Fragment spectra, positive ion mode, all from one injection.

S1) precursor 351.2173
79.0545:0.367 <C6H7+>
81.0701:0.341 <C6H9+>
83.0857:0.049 <C6H11+>
91.0544:0.355 <C7H7+>
93.0700:0.601 <C7H9+>
95.0856:0.279 <C7H11+>
105.0700:0.431 <C8H9+>
107.0857:0.415 <C8H11+>
109.1014:0.114 <C8H13+>
117.0700:0.102 <C9H9+>
119.0857:0.462 <C9H11+>
121.1013:0.322 <C9H13+>
129.0700:0.060 <C10H9+>
131.0857:0.200 <C10H11+>
133.1014:0.505 <C10H13+>
135.1169:0.383 <C10H15+>
137.0600:0.114 <C8H9O2+>
143.0857:0.099 <C11H11+>
145.1014:0.233 <C11H13+>
147.1170:0.516 <C11H15+>
149.1328:0.234 <C11H17+>
157.1016:0.092 <C12H13+>
159.1172:0.226 <C12H15+>
161.1328:0.382 <C12H17+>
163.1483:0.075 <C12H19+>
171.1171:0.162 <C13H15+>
173.1327:0.125 <C13H17+>
175.1484:0.182 <C13H19+>
185.1327:0.167 <C14H17+>
199.1484:0.086 <C15H19+>
213.1639:0.050 <C16H21+>
231.1758:0.044
231.2112:0.078 <C17H27+>
241.1953:0.325 <C18H25+>
259.2057:1.000 <C18H27O+ (loss of C2H4O4)>
277.2157:0.056 <C18H29O2+ (loss of C2H2O3)>
Assignment: Ion formula C20H31O5+; adduct and structure open. A better scan would help confirm this. Confidence 0.96. Observed at 11.3 min.

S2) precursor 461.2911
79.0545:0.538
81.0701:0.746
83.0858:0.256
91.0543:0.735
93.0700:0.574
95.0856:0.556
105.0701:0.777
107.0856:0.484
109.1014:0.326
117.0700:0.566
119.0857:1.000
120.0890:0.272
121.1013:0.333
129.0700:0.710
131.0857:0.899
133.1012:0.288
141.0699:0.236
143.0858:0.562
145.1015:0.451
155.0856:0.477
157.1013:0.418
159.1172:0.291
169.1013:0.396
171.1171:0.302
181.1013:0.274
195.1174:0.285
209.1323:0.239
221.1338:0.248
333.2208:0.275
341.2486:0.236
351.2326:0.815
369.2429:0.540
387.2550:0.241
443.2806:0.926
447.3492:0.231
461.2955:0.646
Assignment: Losses from the precursor: H2O to 443.2806. Tentative formulas, best first: C27H41O6+ (score 0.78, explains 100%); C28H37N4O2+ (score 0.13, explains 100%). Under C27H41O6+: peaks explained: 443.2806 C27H39O5+, 387.2550 C24H35O4+, 369.2429 C24H33O3+, 351.2326 C24H31O2+, 341.2486 C23H33O2+, 333.2208 C24H29O+, 209.1323 C16H17+, 195.1174 C15H15+, 181.1013 C14H13+, 171.1171 C13H15+, 169.1013 C13H13+, 159.1172 C12H15+, 157.1013 C12H13+, 155.0856 C12H11+, 145.1015 C11H13+, 143.0858 C11H11+, 141.0699 C11H9+, 133.1012 C10H13+, 131.0857 C10H11+, 129.0700 C10H9+, 121.1013 C9H13+, 119.0857 C9H11+, 117.0700 C9H9+, 109.1014 C8H13+, 107.0856 C8H11+, 105.0701 C8H9+, 95.0856 C7H11+, 93.0700 C7H9+, 91.0543 C7H7+, 83.0858 C6H11+, 81.0701 C6H9+, 79.0545 C6H7+. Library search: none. Observed at 11.3 min.

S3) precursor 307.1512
79.0545:0.299 <C6H7+>
81.0701:0.329 <C6H9+>
83.0858:0.120 <C6H11+>
91.0544:0.229 <C7H7+>
93.0700:0.321 <C7H9+>
95.0492:0.105 <C6H7O+>
95.0857:0.205 <C7H11+>
97.0650:0.224 <C6H9O+>
97.1013:0.174 <C7H13+>
105.0700:0.306 <C8H9+>
107.0494:0.106 <C7H7O+>
107.0857:0.649 <C8H11+>
109.0649:0.103 <C7H9O+>
109.1014:0.127 <C8H13+>
117.0699:0.100 <C9H9+>
119.0857:0.249 <C9H11+>
121.0650:0.075 <C8H9O+>
121.1013:0.176 <C9H13+>
125.0963:0.213 <C8H13O+>
131.0858:0.142 <C10H11+>
133.1013:0.246 <C10H13+>
135.0806:0.115 <C9H11O+>
135.1171:0.110 <C10H15+>
145.1014:0.186 <C11H13+>
147.1170:0.175 <C11H15+>
149.0963:0.240 <C10H13O+>
159.1171:0.142 <C12H15+>
163.1122:0.090 <C11H15O+>
173.1327:0.090 <C13H17+>
203.1277:0.117 <C10H19O4+>
239.1799:0.075
247.2058:0.110
257.1901:0.135
275.2005:1.000
289.2161:0.088
307.1518:0.653 <C15H24NaO5+ (precursor)>
Assignment: Best ion formula, uncertain: C15H24NaO5+. This ion alone may not settle the call. Confidence 0.88. Observed at 11.4 min.

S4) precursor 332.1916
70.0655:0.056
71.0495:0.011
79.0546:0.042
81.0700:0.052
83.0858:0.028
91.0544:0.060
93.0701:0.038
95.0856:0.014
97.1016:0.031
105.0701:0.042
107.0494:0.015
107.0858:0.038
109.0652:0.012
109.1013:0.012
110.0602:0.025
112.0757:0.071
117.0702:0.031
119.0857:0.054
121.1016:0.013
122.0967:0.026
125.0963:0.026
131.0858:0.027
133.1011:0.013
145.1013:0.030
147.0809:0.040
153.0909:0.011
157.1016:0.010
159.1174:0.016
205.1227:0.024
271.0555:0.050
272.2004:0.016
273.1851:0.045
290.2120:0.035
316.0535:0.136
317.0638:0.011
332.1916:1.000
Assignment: Small ions: 131.0858 C10H11+, 125.0963 C8H13O+, 122.0967 C8H12N+, 121.1016 C9H13+, 119.0857 C9H11+, 117.0702 C9H9+, 112.0757 C6H10NO+, 110.0602 C6H8NO+, 109.1013 C8H13+, 109.0652 C7H9O+, 107.0858 C8H11+, 107.0494 C7H7O+, 105.0701 C8H9+, 97.1016 C7H13+, 95.0856 C7H11+, 93.0701 C7H9+, 91.0544 C7H7+, 83.0858 C6H11+, 81.0700 C6H9+, 79.0546 C6H7+, 71.0495 C4H7O+, 70.0655 C4H8N+. Commonly read as 91.0544 (benzyl or tropylium), 70.0655 (proline immonium), though other structures fit. Formula: undetermined. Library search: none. Observed at 11.4 min.

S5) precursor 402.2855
79.0545:0.334 <C6H7+>
81.0701:0.436 <C6H9+>
83.0858:0.188 <C6H11+>
91.0543:0.401 <C7H7+>
93.0701:0.422 <C7H9+>
95.0494:0.116 <C6H7O+>
95.0857:0.451 <C7H11+>
97.0650:0.208 <C6H9O+>
97.1013:0.276 <C7H13+>
105.0701:0.527 <C8H9+>
107.0858:0.486 <C8H11+>
109.1014:0.229 <C8H13+>
119.0857:0.473 <C9H11+>
121.1014:0.203 <C9H13+>
125.0964:0.283 <C8H13O+>
131.0856:0.235 <C10H11+>
133.1013:0.450 <C10H13+>
135.0806:0.190 <C9H11O+>
135.1169:0.094 <C10H15+>
137.0965:0.140 <C9H13O+>
145.1015:0.343 <C11H13+>
146.0814:0.096
147.1170:0.294 <C11H15+>
149.0961:0.205 <C10H13O+>
157.1014:0.097 <C12H13+>
159.1171:0.261 <C12H15+>
161.1327:0.154 <C12H17+>
163.1118:0.110 <C11H15O+>
173.1176:0.100 <C9H17O3+>
173.1326:0.216 <C13H17+>
217.1437:0.188 <C11H21O4+>
239.1796:0.163 <C18H23+>
257.1901:0.297 <C18H25O+>
275.2007:1.000 <C18H27O2+>
303.2315:0.588 <C20H31O2+ (loss of CH9NO4)>
321.2423:0.211 <C20H33O3+ (loss of CH7NO3)>
Assignment: A weak lead: MG 18:3;O2, C21H36O6, [M+NH4]+. Confidence 0.54. Observed at 11.4 min.

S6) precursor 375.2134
71.0495:0.026 <C4H7O+>
79.0546:0.040 <C6H7+>
81.0701:0.061 <C6H9+>
83.0858:0.022 <C6H11+>
91.0545:0.019 <C7H7+>
93.0699:0.036 <C7H9+>
95.0856:0.036 <C7H11+>
97.1014:0.023 <C7H13+>
105.0702:0.024 <C8H9+>
107.0860:0.025 <C8H11+>
109.1013:0.022 <C8H13+>
119.0865:0.022 <C9H11+>
125.0963:0.023 <C8H13O+>
131.0857:0.019 <C10H11+>
133.1014:0.019 <C10H13+>
135.1172:0.019 <C10H15+>
140.0447:0.053
143.0545:0.022
148.0470:0.018
157.0475:0.072 <C5H10NaO4+>
162.0623:0.022
163.1124:0.019 <C11H15O+>
166.0574:0.020
172.0349:0.037
180.0729:0.020
183.0858:0.053
192.0913:0.035
206.1066:0.020
241.0323:0.229
243.0911:0.019
249.1455:0.024 <C13H22NaO3+>
255.0898:0.024
271.1226:0.027
324.1235:0.022
329.0852:0.023
375.2160:1.000 <C20H32NaO5+ (precursor)>
Assignment: Likely formula C20H32O5 ([M+Na]+, ion C20H32NaO5+). A better scan would help confirm this. Confidence 0.73. Observed at 11.4 min.
Possible structures for C20H32O5 [M+Na]+ (probability): PGI2, CCCCCC(O)C=CC1C(O)CC2OC(=CCCCC(=O)O)CC21: 29% | C=CCC(C)(O)C12OC3CCC(C)(C)C1C(C)OC(=O)C3OC2(C)C: 4% | not listed: 67%

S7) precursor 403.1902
81.0702:0.047 <C6H9+>
93.0702:0.032
94.0653:0.033
95.0858:0.031
96.0443:0.032
105.0700:0.038
109.1013:0.035
114.0375:0.033
116.0167:0.162 <C4H6NOS+>
119.0860:0.035
126.0375:0.154 <C6H8NS+>
133.1014:0.064 <C10H13+>
144.0117:0.037
162.0224:0.052 <C5H8NO3S+>
166.1233:0.040
178.1230:0.184 <C11H16NO+>
196.1337:0.044 <C11H18NO2+>
208.1336:0.314 <C12H18NO2+>
229.0643:0.030
236.1108:0.185 <C13H18NOS+>
242.1753:0.061 <C13H24NO3+>
254.1212:0.291 <C13H20NO2S+>
254.1755:0.248 <C14H24NO3+>
282.1177:0.064
282.1534:0.193 <C15H24NO2S+>
284.1677:0.033
293.1506:0.119 <C15H21N2O4+>
300.1606:0.109 <C18H22NO3+>
311.1420:0.224 <C15H23N2O3S+ (loss of C3H8O3)>
328.1585:0.041 <C16H26NO4S+ (loss of C2H5NO2)>
329.1535:0.038
339.1391:0.052 <C16H23N2O4S+ (loss of C2H8O2)>
339.1931:0.199 <C17H27N2O5+ (loss of CH4OS)>
357.1475:0.047 <C16H25N2O5S+ (loss of C2H6O)>
385.1801:1.000 <C18H29N2O5S+ (loss of H2O)>
403.1905:0.317 <C18H31N2O6S+ (precursor)>
Assignment: Likely formula C18H30N2O6S ([M+H]+, ion C18H31N2O6S+). Confidence 0.80. Observed at 11.4 min.

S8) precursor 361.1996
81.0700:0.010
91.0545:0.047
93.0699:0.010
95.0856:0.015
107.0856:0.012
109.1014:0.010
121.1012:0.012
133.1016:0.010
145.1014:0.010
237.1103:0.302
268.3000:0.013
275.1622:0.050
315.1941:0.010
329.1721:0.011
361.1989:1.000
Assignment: Small ions: 95.0856 C7H11+, 91.0545 C7H7+. Commonly read as 91.0545 (benzyl or tropylium), though other structures fit. Formula: undetermined. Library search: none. Observed at 11.5 min.

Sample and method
Source given for the study: Solanum lycopersicum
Instrument: Q Exactive
Study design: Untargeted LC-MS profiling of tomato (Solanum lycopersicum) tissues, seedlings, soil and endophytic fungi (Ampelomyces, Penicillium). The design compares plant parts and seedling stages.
This injection: extract: methanol-water (1:1); method: Scherzo column, positive ESI, Q Exactive
Data set: Tomato Endophyte Positive Mode
Tags: Tomato, Endophyte
MassIVE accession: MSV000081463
